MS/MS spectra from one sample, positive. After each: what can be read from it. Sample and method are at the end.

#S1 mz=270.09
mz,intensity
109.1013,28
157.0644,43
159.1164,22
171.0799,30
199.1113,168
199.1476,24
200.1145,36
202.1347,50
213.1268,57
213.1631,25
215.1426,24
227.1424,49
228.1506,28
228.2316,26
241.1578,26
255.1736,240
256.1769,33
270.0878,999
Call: By mass alone: 159.1164 C12H15+, 109.1013 C8H13+. Observed at 3289 s.

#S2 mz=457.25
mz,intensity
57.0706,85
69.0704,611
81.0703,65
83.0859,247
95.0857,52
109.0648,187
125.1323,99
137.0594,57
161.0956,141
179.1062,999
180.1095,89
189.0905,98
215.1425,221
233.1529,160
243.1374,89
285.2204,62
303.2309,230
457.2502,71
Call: By mass alone: 137.0594 C8H9O2+, 125.1323 C9H17+, 109.0648 C7H9O+, 95.0857 C7H11+. Observed at 3289 s.

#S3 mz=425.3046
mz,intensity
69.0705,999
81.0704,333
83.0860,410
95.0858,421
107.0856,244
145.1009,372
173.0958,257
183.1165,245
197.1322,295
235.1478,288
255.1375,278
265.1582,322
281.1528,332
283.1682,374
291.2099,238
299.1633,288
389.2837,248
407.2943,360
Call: By mass alone: 145.1009 C11H13+, 107.0856 C8H11+, 95.0858 C7H11+. Observed at 3290 s.

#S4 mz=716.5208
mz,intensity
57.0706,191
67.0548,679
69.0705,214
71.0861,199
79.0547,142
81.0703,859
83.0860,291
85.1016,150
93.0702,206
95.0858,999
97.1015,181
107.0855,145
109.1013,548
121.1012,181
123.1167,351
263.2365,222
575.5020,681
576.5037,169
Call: By mass alone: 123.1167 C9H15+, 109.1013 C8H13+, 107.0855 C8H11+, 97.1015 C7H13+, 95.0858 C7H11+, 93.0702 C7H9+. Observed at 3290 s.

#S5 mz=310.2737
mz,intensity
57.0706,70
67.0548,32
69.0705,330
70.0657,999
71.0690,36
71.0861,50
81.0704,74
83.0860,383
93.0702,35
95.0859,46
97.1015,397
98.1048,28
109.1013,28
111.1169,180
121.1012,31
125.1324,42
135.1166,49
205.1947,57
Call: By mass alone: 111.1169 C8H15+, 97.1015 C7H13+. Observed at 3291 s.

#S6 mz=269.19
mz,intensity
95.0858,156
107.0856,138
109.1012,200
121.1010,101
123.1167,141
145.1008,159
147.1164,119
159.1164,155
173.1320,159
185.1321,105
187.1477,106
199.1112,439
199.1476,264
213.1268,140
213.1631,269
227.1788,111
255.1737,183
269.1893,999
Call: By mass alone: 173.1320 C13H17+, 159.1164 C12H15+, 147.1164 C11H15+, 145.1008 C11H13+, 123.1167 C9H15+, 109.1012 C8H13+, 107.0856 C8H11+, 95.0858 C7H11+. Observed at 3292 s.

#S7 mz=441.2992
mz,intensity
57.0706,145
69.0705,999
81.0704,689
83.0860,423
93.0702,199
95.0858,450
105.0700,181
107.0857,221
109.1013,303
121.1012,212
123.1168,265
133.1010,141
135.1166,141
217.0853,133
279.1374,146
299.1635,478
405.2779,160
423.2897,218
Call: By mass alone: 135.1166 C10H15+, 133.1010 C10H13+, 123.1168 C9H15+, 109.1013 C8H13+, 107.0857 C8H11+, 105.0700 C8H9+, 95.0858 C7H11+, 93.0702 C7H9+. Observed at 3292 s.

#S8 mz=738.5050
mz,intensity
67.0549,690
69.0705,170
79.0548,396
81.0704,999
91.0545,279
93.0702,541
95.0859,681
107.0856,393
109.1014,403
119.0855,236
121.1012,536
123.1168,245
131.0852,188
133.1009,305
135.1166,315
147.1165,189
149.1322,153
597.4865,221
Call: By mass alone: 149.1322 C11H17+, 147.1165 C11H15+, 135.1166 C10H15+, 133.1009 C10H13+, 131.0852 C10H11+, 123.1168 C9H15+, 119.0855 C9H11+, 109.1014 C8H13+, 107.0856 C8H11+, 93.0702 C7H9+, 91.0545 C7H7+. Commonly read as 91.0545 (benzyl or tropylium), though other structures fit. Observed at 3292 s.

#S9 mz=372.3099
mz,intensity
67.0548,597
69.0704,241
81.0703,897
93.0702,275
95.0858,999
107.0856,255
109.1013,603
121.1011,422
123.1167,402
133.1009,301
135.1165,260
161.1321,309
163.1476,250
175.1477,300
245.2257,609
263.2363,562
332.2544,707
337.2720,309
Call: By mass alone: 163.1476 C12H19+, 161.1321 C12H17+, 135.1165 C10H15+, 133.1009 C10H13+, 123.1167 C9H15+, 109.1013 C8H13+, 107.0856 C8H11+, 95.0858 C7H11+, 93.0702 C7H9+. Observed at 3293 s.

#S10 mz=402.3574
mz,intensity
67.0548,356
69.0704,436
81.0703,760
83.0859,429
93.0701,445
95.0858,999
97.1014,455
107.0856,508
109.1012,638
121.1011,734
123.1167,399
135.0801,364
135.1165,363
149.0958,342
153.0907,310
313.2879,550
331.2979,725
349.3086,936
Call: By mass alone: 149.0958 C10H13O+, 135.1165 C10H15+, 135.0801 C9H11O+, 123.1167 C9H15+, 109.1012 C8H13+, 107.0856 C8H11+, 97.1014 C7H13+, 95.0858 C7H11+, 93.0701 C7H9+. Observed at 3294 s.

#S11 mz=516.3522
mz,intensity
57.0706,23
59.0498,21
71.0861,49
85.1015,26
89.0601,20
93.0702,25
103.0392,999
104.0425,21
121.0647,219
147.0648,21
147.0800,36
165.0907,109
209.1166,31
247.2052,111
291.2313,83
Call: By mass alone: 165.0907 C10H13O2+, 121.0647 C8H9O+, 103.0392 C4H7O3+. Observed at 3295 s.

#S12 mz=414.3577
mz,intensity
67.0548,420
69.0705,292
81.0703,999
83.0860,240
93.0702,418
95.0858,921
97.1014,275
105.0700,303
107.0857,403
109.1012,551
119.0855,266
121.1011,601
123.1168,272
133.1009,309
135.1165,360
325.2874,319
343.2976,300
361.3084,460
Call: By mass alone: 135.1165 C10H15+, 133.1009 C10H13+, 123.1168 C9H15+, 119.0855 C9H11+, 109.1012 C8H13+, 107.0857 C8H11+, 105.0700 C8H9+, 97.1014 C7H13+, 95.0858 C7H11+, 93.0702 C7H9+. Observed at 3296 s.

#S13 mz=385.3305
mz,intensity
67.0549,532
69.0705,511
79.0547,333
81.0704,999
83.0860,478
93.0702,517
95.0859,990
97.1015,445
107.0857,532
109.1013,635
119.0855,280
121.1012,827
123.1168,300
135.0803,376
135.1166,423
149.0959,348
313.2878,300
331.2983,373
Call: By mass alone: 149.0959 C10H13O+, 135.1166 C10H15+, 135.0803 C9H11O+, 123.1168 C9H15+, 119.0855 C9H11+, 109.1013 C8H13+, 107.0857 C8H11+, 97.1015 C7H13+, 95.0859 C7H11+, 93.0702 C7H9+. Observed at 3296 s.

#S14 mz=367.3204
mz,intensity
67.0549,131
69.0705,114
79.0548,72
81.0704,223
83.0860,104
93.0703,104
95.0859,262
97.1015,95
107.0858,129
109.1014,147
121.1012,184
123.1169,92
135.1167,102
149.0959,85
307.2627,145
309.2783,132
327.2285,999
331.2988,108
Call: By mass alone: 149.0959 C10H13O+, 135.1167 C10H15+, 123.1169 C9H15+, 109.1014 C8H13+, 107.0858 C8H11+, 97.1015 C7H13+. Observed at 3297 s.

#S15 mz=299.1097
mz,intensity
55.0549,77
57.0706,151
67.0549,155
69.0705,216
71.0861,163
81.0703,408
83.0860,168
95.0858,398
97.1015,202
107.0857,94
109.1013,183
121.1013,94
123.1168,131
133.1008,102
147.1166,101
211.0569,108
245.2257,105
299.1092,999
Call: By mass alone: 147.1166 C11H15+, 133.1008 C10H13+, 109.1013 C8H13+, 107.0857 C8H11+, 97.1015 C7H13+, 95.0858 C7H11+. Observed at 3297 s.

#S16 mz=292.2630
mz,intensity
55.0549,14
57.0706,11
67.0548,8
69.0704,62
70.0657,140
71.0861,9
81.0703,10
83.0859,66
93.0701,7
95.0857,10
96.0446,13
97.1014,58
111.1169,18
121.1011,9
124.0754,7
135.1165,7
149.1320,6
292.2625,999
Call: By mass alone: 135.1165 C10H15+, 124.0754 C7H10NO+, 111.1169 C8H15+, 97.1014 C7H13+, 96.0446 C5H6NO+, 95.0857 C7H11+. Observed at 3299 s.

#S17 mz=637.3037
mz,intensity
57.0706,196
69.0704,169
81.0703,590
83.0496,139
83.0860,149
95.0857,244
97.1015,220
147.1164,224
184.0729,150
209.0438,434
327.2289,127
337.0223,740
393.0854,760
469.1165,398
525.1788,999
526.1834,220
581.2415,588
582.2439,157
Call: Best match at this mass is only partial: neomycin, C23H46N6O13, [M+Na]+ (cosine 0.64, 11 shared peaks). By mass alone: 147.1164 C11H15+, 97.1015 C7H13+, 95.0857 C7H11+. Observed at 3299 s.

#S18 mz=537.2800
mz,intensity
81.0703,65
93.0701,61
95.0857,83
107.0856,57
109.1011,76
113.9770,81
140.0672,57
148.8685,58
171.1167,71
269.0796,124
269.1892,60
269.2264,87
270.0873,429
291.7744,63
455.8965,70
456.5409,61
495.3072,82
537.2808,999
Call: By mass alone: 171.1167 C13H15+, 109.1011 C8H13+, 107.0856 C8H11+, 95.0857 C7H11+, 93.0701 C7H9+. Observed at 3299 s.

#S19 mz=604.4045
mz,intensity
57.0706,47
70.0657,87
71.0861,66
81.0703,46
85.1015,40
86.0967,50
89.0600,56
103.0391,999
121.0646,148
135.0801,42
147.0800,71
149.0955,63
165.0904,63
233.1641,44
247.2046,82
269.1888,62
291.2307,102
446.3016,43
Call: By mass alone: 149.0955 C10H13O+, 147.0800 C10H11O+, 121.0646 C8H9O+, 103.0391 C4H7O3+, 89.0600 C4H9O2+. Observed at 3299 s.

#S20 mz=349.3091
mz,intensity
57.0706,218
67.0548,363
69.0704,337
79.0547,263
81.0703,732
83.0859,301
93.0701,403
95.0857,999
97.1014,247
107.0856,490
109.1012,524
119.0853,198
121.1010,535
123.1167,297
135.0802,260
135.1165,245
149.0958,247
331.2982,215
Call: By mass alone: 149.0958 C10H13O+, 135.1165 C10H15+, 135.0802 C9H11O+, 123.1167 C9H15+, 119.0853 C9H11+, 109.1012 C8H13+, 107.0856 C8H11+, 97.1014 C7H13+, 95.0857 C7H11+, 93.0701 C7H9+. Observed at 3300 s.

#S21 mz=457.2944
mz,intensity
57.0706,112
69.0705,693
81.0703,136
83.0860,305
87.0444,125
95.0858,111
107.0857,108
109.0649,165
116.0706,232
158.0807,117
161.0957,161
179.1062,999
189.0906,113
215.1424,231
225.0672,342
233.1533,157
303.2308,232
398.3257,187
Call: By mass alone: 158.0807 C7H12NO3+, 116.0706 C5H10NO2+, 109.0649 C7H9O+, 107.0857 C8H11+, 95.0858 C7H11+, 87.0444 C4H7O2+. Observed at 3301 s.

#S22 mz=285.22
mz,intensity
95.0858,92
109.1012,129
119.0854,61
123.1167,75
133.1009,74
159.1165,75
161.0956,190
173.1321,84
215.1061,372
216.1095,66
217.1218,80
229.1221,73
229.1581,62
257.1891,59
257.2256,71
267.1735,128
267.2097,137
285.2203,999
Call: By mass alone: 173.1321 C13H17+, 161.0956 C11H13O+, 159.1165 C12H15+, 133.1009 C10H13+, 123.1167 C9H15+, 119.0854 C9H11+, 109.1012 C8H13+, 95.0858 C7H11+. Observed at 3301 s.

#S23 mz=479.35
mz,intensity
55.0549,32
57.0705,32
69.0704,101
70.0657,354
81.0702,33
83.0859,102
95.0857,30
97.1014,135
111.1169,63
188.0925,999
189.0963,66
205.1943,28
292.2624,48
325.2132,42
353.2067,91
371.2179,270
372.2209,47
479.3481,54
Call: By mass alone: 111.1169 C8H15+, 97.1014 C7H13+, 83.0859 C6H11+. Observed at 3302 s.

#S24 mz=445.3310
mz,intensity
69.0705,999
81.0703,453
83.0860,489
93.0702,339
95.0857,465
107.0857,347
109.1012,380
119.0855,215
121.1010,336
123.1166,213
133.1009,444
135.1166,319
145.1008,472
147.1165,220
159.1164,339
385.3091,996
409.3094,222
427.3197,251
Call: By mass alone: 159.1164 C12H15+, 147.1165 C11H15+, 145.1008 C11H13+, 135.1166 C10H15+, 133.1009 C10H13+, 123.1166 C9H15+, 119.0855 C9H11+, 109.1012 C8H13+, 107.0857 C8H11+, 95.0857 C7H11+, 93.0702 C7H9+. Observed at 3302 s.

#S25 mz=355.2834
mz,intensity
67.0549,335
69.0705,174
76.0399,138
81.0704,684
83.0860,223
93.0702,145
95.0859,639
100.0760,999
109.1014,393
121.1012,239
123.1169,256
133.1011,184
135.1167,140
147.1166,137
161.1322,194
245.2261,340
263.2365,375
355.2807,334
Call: By mass alone: 147.1166 C11H15+, 135.1167 C10H15+, 133.1011 C10H13+, 123.1169 C9H15+, 109.1014 C8H13+, 100.0760 C5H10NO+, 93.0702 C7H9+. Observed at 3303 s.

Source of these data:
Source: Aspergillus wentii
Mass spectrometer: Q Exactive
Dataset: FAC-MS A terreus
MassIVE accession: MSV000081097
